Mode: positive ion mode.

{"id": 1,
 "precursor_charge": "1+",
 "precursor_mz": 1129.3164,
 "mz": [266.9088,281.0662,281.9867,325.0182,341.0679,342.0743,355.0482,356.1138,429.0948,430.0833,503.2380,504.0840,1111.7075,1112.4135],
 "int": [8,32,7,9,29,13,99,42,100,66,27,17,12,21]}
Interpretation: Reads as siloxane background ion. This scan alone may not settle the call. Retention time: 25.7 min.

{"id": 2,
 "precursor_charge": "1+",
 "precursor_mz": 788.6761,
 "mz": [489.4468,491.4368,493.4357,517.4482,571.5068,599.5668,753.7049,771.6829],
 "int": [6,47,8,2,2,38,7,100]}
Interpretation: Ion formula probably C49H90NO6+. Much of the strong signal is not assigned to this ion. Retention time: 25.6 min.

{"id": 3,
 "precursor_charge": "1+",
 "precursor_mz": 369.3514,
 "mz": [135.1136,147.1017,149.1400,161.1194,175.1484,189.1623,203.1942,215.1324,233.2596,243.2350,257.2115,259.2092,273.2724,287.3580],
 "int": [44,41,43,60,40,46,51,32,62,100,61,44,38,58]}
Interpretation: Ion formula C27H45+; adduct and structure open. This scan alone may not settle the call. Retention time: 25.6 min.

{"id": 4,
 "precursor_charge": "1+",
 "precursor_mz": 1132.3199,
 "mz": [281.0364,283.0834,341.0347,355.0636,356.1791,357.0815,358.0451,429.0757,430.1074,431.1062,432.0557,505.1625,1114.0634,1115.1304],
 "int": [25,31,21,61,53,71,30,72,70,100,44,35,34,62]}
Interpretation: Reads as siloxane background ion. This scan alone may not settle the call. Retention time: 25.7 min.

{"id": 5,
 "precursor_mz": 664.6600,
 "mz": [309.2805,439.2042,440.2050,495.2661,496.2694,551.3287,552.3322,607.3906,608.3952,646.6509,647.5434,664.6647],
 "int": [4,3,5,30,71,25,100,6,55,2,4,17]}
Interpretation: Ion formula probably C43H86NO3+. Much of the strong signal is not assigned to this ion. Retention time: 25.6 min.

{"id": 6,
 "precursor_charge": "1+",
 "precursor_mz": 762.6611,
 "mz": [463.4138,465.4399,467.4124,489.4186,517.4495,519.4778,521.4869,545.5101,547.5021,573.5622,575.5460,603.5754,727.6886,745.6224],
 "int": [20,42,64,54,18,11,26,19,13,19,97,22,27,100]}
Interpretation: Ion formula probably C47H88NO6+. Retention time: 25.8 min.

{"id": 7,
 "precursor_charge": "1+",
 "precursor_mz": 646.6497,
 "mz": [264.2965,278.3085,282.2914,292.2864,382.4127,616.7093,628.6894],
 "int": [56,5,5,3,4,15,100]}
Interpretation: Ion formula C43H84NO2+; adduct and structure open. This scan alone may not settle the call. Much of the strong signal is not assigned to this ion. Retention time: 25.7 min.

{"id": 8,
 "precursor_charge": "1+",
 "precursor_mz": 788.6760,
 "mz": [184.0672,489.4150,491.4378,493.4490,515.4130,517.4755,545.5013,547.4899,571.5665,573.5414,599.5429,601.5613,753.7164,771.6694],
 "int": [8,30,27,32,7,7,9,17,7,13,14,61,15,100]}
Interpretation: Ion formula probably C49H90NO6+. Retention time: 25.8 min.

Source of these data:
Acquired on: LTQ Velos ETD
Study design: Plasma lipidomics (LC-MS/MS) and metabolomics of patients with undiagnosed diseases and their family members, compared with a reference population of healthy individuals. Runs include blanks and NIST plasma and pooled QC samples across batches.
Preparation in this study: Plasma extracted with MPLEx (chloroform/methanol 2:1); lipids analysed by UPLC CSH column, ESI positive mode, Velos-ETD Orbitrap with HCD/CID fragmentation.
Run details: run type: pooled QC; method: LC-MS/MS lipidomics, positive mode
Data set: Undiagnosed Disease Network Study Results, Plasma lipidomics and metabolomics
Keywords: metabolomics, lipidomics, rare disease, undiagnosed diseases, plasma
